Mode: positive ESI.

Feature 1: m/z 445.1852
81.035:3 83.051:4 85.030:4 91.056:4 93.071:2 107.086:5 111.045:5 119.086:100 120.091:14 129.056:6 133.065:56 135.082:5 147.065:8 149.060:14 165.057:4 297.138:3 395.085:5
Likely formula C24H28O8 ([M+H]+, ion C24H29O8+). RT 243 s.
Peak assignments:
  149.060: C9H9O2+
  147.065: C6H11O4+
  133.065: C9H9O+
  119.086: C9H11+
  111.045: C6H7O2+
  107.086: C8H11+

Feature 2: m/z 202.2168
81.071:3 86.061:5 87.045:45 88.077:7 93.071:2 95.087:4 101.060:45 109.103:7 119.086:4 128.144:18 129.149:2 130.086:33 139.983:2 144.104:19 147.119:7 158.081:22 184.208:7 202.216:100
Best ion formula, uncertain: C12H28NO+. The call may need more than this one scan. Much of the strong signal is not assigned to this ion. RT 244 s.

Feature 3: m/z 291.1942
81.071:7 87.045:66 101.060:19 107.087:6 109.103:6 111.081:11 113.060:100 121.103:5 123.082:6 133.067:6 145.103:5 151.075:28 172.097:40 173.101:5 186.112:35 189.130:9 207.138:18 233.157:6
Best ion formula, uncertain: C18H27O3+. RT 245 s.
Peak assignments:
  207.138: C13H19O2+ loss of C5H8O
  151.075: C9H11O2+ loss of C9H16O
  113.060: C6H9O2+ loss of C12H18O
  111.081: C7H11O+ loss of C11H16O2
  101.060: C5H9O2+ loss of C13H18O
  87.045: C4H7O2+

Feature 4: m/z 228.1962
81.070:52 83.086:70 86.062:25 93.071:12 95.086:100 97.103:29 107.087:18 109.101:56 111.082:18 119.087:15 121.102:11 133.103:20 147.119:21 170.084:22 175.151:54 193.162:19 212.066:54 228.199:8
Composition C13H26NO2+; not identified further. A better scan would help confirm this. RT 247 s.

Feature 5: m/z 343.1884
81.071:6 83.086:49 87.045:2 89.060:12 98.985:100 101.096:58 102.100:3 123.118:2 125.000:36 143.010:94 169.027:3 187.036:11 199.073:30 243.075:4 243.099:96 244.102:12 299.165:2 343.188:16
Tentatively bis(2-butoxyethyl) 2-hydroxyethyl phosphate, CCCCOCCOP(=O)(OCCO)OCCOCCCC (C14H31O7P, [M+H]+). Class: Organic phosphoric acids and derivatives. RT 247 s.
Ranked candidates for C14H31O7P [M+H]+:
  bis(2-butoxyethyl) 2-hydroxyethyl phosphate, CCCCOCCOP(=O)(OCCO)OCCOCCCC, p=63%
  CCCCOCCOCCOP(=O)(O)OCCOCCCC (in silico), p=5%
  not listed, p=32%
Peak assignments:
  343.188: C14H32O7P+ precursor
  243.099: C8H20O6P+ loss of C6H12O
  199.073: C6H16O5P+ loss of C8H16O2
  187.036: C4H12O6P+ loss of C10H20O
  143.010: C2H8O5P+
  125.000: C2H6O4P+
  101.096: C6H13O+
  98.985: H4O4P+
  89.060: C4H9O2+
  83.086: C6H11+

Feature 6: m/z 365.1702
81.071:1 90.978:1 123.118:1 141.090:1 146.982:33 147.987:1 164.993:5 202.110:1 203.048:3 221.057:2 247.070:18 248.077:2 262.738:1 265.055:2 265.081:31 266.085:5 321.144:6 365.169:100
[M+Na]+ of C14H31O7P, probably bis(2-butoxyethyl) 2-hydroxyethyl phosphate, CCCCOCCOP(=O)(OCCO)OCCOCCCC. Class: Organic phosphoric acids and derivatives. RT 248 s.
Ranked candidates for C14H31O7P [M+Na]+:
  bis(2-butoxyethyl) 2-hydroxyethyl phosphate, CCCCOCCOP(=O)(OCCO)OCCOCCCC, p=74%
  not listed, p=26%
Peak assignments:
  365.169: C14H31NaO7P+ precursor
  321.144: C12H27NaO6P+ loss of C2H4O
  265.081: C8H19NaO6P+ loss of C6H12O
  247.070: C8H17NaO5P+ loss of C6H14O2
  164.993: C2H7NaO5P+
  146.982: C2H5NaO4P+
  123.118: C9H15+

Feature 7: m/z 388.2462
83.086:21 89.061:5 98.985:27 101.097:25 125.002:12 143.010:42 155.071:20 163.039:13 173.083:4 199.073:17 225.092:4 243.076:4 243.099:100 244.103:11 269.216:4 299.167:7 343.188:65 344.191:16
Likely formula C16H35O7P ([M+NH4]+, ion C16H39NO7P+). Class: Organic phosphoric acids and derivatives. RT 248 s.
Ranked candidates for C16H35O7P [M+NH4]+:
  CCCCOCCOP(=O)(OCCOCC)OCCOCCCC (in silico), p=10%
  not listed, p=90%
Peak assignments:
  343.188: C14H32O7P+ loss of C2H7N
  243.099: C8H20O6P+ loss of C8H19NO
  199.073: C6H16O5P+ loss of C10H23NO2
  155.071: C8H11O3+
  143.010: C2H8O5P+
  101.097: C6H13O+
  98.985: H4O4P+
  83.086: C6H11+

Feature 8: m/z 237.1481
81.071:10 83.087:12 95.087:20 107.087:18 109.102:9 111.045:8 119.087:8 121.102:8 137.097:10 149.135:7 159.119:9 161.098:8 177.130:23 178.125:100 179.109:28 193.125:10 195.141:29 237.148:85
Composition C14H21O3+; not identified further. A better scan would help confirm this. Much of the strong signal is not assigned to this ion. RT 249 s.

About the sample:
Source: Zea mays
Acquired on: Q-Exactive
Study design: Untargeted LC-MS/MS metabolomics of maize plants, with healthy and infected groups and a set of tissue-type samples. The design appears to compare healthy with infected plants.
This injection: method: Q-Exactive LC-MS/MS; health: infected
Data set: 3D-Maize I
